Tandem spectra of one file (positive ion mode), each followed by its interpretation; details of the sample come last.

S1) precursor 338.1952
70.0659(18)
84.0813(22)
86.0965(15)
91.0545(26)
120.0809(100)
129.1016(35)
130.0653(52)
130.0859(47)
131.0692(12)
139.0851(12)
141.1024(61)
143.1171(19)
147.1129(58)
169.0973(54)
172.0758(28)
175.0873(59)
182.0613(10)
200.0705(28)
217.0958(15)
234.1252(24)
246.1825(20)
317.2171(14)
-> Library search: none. No confident formula. By mass alone: 147.1129 C6H15N2O2+, 141.1024 C7H13N2O+, 130.0653 C9H8N+, 120.0809 C8H10N+, 91.0545 C7H7+, 86.0965 C5H12N+, 84.0813 C5H10N+. RT = 3.4 min

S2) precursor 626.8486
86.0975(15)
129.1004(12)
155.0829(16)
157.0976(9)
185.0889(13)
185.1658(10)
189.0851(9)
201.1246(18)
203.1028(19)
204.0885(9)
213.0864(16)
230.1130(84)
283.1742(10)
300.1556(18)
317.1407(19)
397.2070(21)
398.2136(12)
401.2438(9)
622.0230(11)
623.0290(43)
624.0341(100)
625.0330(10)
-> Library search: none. No confident formula. By mass alone: 157.0976 C7H13N2O2+. RT = 3.5 min

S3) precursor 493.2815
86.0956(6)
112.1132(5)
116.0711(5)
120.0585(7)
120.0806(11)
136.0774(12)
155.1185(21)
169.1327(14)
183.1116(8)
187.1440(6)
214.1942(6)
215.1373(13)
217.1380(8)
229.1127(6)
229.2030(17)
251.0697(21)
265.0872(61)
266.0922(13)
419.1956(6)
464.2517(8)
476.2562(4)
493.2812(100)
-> Tentatively O=C1C2c3cc(ccc3OC2c2ccc(O)cc2)C2CC(O)=NCCCN1CCCCNCCCN2 or a related isomer (C28H36N4O4, [M+H]+). A better scan would help confirm this. (p = 0.51). RT = 3.6 min.
Assigned peaks: m/z 493.2812 precursor | m/z 476.2562 C28H34N3O4+ (loss of NH3) | m/z 419.1956 C25H27N2O4+ (loss of C3H10N2) | m/z 265.0872 C17H13O3+ | m/z 251.0697 C16H11O3+ | m/z 229.2030 C11H25N4O+ | m/z 187.1440 C9H19N2O2+ | m/z 155.1185 C8H15N2O+ | m/z 120.0806 C8H10N+ | m/z 116.0711 C5H10NO2+ | m/z 86.0956 C5H12N+
Ranked candidates for C28H36N4O4 [M+H]+: O=C1C2c3cc(ccc3OC2c2ccc(O)cc2)C2CC(O)=NCCCN1CCCCNCCCN2: 0.31 | O=C1CC2NCCCNCCCCN(CCCN1)C(=O)C=Cc1ccc(O)c(c1)Oc1ccc2cc1: 0.11 | O=C1CC2NCCCNCCCCN(CCCN1)C(=O)C1c3c(cccc32)OC1c1ccc(O)cc1: 0.10 | O=C1CC2NCCCCNCCCN(CCCN1)C(=O)C1c3cc2ccc3OC1c1ccc(O)cc1: 0.05 | other: 0.43

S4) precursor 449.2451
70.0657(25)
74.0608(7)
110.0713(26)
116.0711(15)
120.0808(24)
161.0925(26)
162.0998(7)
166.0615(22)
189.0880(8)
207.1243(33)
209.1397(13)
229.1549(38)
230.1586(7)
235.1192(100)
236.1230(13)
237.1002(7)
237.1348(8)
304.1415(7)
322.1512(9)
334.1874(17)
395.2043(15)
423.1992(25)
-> Reads as magnesium adduct ion (MgC17H37N4O8+). (p = 0.81). RT = 4.0 min

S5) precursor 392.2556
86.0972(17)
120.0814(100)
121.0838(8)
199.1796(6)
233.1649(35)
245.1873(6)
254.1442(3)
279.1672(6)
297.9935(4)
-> Tentatively Phe-Leu-Ile, CCC(C)C(NC(=O)C(CC(C)C)NC(=O)C(N)Cc1ccccc1)C(=O)O or a related isomer (C21H33N3O4, [M+H]+). (p = 0.52). RT = 4.2 min.
Assigned peaks: m/z 233.1649 C14H21N2O+ | m/z 120.0814 C8H10N+ | m/z 86.0972 C5H12N+

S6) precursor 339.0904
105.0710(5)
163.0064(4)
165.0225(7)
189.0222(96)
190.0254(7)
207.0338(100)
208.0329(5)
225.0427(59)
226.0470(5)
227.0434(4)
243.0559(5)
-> Reads as siloxane background ion. (p = 0.95). RT = 4.5 min

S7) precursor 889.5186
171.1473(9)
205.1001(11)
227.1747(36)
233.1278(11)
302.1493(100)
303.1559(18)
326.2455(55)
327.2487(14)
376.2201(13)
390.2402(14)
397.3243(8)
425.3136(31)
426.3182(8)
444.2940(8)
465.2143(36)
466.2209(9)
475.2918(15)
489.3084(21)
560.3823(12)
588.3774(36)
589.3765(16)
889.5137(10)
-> Tentatively CC(C)CC(N)C(=O)NC(CC(C)C)C(=O)NC(C(=O)NC(C(=O)NC(Cc1ccc(O)cc1)C(=O)N1CCCC1C(=O)NC(Cc1c[nH]c2ccccc12)C(=O)O)C(C)C)C(C)C or a related isomer (C47H68N8O9, [M+H]+). (p = 0.67). RT = 4.8 min.
Assigned peaks: m/z 889.5137 precursor | m/z 588.3774 C31H50N5O6+ | m/z 560.3823 C30H50N5O5+ | m/z 466.2209 C23H28N7O4+ | m/z 444.2940 C19H38N7O5+ | m/z 397.3243 C15H41N8O4+ | m/z 376.2201 C15H30N5O6+
Ranked candidates for C47H68N8O9 [M+H]+: CC(C)CC(N)C(=O)NC(CC(C)C)C(=O)NC(C(=O)NC(C(=O)NC(Cc1ccc(O)cc1)C(=O)N1CCCC1C(=O)NC(Cc1c[nH]c2ccccc12)C(=O)O)C(C)C)C(C)C: 0.67 | other: 0.33

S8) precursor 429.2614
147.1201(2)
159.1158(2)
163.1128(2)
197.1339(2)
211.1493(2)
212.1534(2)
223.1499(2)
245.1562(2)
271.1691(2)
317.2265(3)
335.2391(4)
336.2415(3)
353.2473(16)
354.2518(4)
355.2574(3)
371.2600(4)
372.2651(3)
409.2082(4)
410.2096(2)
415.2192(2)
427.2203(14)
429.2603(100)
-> Composition C24H38NaO5+; not identified further. A better scan would help confirm this. RT = 5.3 min

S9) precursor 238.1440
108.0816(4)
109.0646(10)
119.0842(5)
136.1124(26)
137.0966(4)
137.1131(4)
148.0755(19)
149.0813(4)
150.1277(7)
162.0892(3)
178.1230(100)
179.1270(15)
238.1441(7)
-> C13H20NO3+; most likely C13H19NO3 as [M+H]+. No structure assigned. (p = 0.85). RT = 5.4 min.
Assigned peaks: m/z 238.1441 precursor | m/z 178.1230 C11H16NO+ (loss of C2H4O2) | m/z 150.1277 C10H16N+ (loss of C3H4O3) | m/z 148.0755 C9H10NO+ (loss of C4H10O2) | m/z 137.0966 C9H13O+ | m/z 136.1124 C9H14N+ | m/z 109.0646 C7H9O+ | m/z 108.0816 C7H10N+

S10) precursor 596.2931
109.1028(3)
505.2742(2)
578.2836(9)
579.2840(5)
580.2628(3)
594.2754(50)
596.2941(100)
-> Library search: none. Ranked ion formulas (unconfirmed): C26H46NO14+ 0.56; C37H43NO4P+ 0.13. Top candidate: [M+H]+ of C26H45NO14. Assuming C26H46NO14+: peaks explained: 580.2628 C25H42NO14+, 578.2836 C26H44NO13+. Neutral losses: H2O to 578.2836. RT = 5.5 min

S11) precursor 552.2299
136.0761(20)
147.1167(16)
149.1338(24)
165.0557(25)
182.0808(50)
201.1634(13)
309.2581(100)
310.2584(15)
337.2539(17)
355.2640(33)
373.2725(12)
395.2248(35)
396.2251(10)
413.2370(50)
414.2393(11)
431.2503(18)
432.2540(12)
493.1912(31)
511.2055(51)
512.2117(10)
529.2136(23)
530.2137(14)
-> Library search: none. No confident formula. By mass alone: 147.1167 C11H15+, 136.0761 C8H10NO+. RT = 5.7 min

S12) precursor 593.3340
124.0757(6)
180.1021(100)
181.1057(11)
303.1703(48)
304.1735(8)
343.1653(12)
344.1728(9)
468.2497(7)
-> Tentatively Urobilinogen, CCC1=C(C)C(Cc2[nH]c(Cc3[nH]c(CC4NC(=O)C(C)=C4CC)c(C)c3CCC(=O)O)c(CCC(=O)O)c2C)NC1=O (C33H44N4O6, [M+H]+). (p = 0.69). RT = 5.8 min.
Assigned peaks: m/z 468.2497 C26H34N3O5+ | m/z 343.1653 C19H23N2O4+ | m/z 303.1703 C17H23N2O3+ | m/z 180.1021 C10H14NO2+ | m/z 124.0757 C7H10NO+
Ranked candidates for C33H44N4O6 [M+H]+: Urobilinogen, CCC1=C(C)C(Cc2[nH]c(Cc3[nH]c(CC4NC(=O)C(C)=C4CC)c(C)c3CCC(=O)O)c(CCC(=O)O)c2C)NC1=O: 0.69 | CCC1=C(C)C(Cc2[nH]c(Cc3[nH]c(CC4NC(=O)C(CC)=C4C)c(C)c3CCC(=O)O)c(CCC(=O)O)c2C)NC1=O: 0.06 | other: 0.25

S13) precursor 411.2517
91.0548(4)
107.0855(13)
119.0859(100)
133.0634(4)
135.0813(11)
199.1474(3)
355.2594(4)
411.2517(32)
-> C24H36NaO4+; most likely C24H36O4 as [M+Na]+. No structure assigned. A better scan would help confirm this. (p = 0.88). RT = 6.1 min.
Assigned peaks: m/z 411.2517 precursor | m/z 135.0813 C9H11O+ | m/z 119.0859 C9H11+ | m/z 107.0855 C8H11+ | m/z 91.0548 C7H7+
Ranked candidates for C24H36O4 [M+Na]+: 3,12-Diketocholanic acid, CC(CCC(=O)O)C1CCC2C3CCC4CC(=O)CCC4(C)C3CC(=O)C12C: 0.43 | CC(C=CC(=O)O)C1CCC2C3C(=O)CC4CC(O)CCC4(C)C3CCC12C: 0.05 | other: 0.52

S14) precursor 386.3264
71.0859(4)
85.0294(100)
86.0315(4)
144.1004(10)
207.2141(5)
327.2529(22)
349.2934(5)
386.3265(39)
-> Best ion formula, uncertain: C22H44NO4+. A better scan would help confirm this. (p = 0.78). RT = 6.5 min.
Assigned peaks: m/z 386.3265 precursor | m/z 327.2529 C19H35O4+ (loss of C3H9N) | m/z 85.0294 C4H5O2+ | m/z 71.0859 C5H11+

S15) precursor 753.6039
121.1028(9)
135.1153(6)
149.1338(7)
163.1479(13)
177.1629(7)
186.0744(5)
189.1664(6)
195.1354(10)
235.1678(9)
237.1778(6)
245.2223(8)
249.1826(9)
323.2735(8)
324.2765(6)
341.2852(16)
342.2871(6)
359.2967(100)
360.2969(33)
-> Best ion formula, uncertain: C48H81O6+. Another ion of the same compound would help confirm this. RT = 7.3 min

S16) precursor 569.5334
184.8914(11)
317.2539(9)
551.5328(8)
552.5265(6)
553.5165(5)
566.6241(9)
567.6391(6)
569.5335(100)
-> Reads as inorganic or metal-containing ion. (p = 0.65). RT = 8.6 min

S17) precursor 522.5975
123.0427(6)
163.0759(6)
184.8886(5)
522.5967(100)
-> Composition C36H76N+; not identified further. RT = 9.2 min

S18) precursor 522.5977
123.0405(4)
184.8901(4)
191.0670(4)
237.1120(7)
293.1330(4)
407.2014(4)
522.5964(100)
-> Best ion formula, uncertain: C36H76N+. RT = 9.3 min

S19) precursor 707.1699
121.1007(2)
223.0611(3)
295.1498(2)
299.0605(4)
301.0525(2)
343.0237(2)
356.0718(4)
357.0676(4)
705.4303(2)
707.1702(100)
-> Reads as siloxane background ion. A better scan would help confirm this. (p = 0.93). RT = 9.7 min

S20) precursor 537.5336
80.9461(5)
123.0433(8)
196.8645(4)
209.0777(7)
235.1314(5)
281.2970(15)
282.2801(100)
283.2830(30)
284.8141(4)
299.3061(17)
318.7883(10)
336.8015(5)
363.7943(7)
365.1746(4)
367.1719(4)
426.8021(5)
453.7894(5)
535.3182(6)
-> Tentatively N-[2-(hexadecanoylamino)ethyl]hexadecanamide, CCCCCCCCCCCCCCCC(=O)NCCNC(=O)CCCCCCCCCCCCCCC or a related isomer (C34H68N2O2, [M+H]+). (p = 0.63). RT = 10.1 min.
Assigned peaks: m/z 299.3061 C18H39N2O+ | m/z 282.2801 C18H36NO+ | m/z 123.0433 C7H7O2+
Ranked candidates for C34H68N2O2 [M+H]+: N-[2-(hexadecanoylamino)ethyl]hexadecanamide, CCCCCCCCCCCCCCCC(=O)NCCNC(=O)CCCCCCCCCCCCCCC: 0.63 | other: 0.37

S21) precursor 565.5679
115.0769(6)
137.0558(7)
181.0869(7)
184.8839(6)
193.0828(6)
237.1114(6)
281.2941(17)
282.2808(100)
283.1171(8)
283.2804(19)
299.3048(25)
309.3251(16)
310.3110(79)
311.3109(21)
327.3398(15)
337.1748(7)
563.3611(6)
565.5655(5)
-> Best ion formula, uncertain: C36H73N2O2+. The call may need more than this one scan. RT = 10.2 min

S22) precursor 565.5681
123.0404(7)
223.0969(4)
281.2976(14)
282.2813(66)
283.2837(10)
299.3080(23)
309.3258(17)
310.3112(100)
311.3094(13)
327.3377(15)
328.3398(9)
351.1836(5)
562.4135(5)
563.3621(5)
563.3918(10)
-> Best ion formula, uncertain: C36H73N2O2+. The call may need more than this one scan. (p = 0.82). RT = 10.2 min.
Assigned peaks: m/z 327.3377 C20H43N2O+ | m/z 310.3112 C20H40NO+ | m/z 309.3258 C20H41N2+
Ranked candidates for C36H72N2O2 [M+H]+: N-[2-(hexadecanoylamino)ethyl]octadecanamide, CCCCCCCCCCCCCCCCCC(=O)NCCNC(=O)CCCCCCCCCCCCCCC: 0.11 | CCCCCCCCCCCCCCCC(=O)NCCN(CC)C(=O)CCCCCCCCCCCCCCC (in silico): 0.05 | other: 0.84

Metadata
Organism: Acinonyx jubatus
Instrument: maXis
Preparation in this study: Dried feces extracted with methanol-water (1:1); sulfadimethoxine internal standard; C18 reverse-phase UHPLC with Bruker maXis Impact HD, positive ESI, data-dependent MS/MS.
Time: Pre-transition
Treatment: diet change to new meat diet
Material: feces
Health: healthy
Method: C18 positive ESI maXis
Title: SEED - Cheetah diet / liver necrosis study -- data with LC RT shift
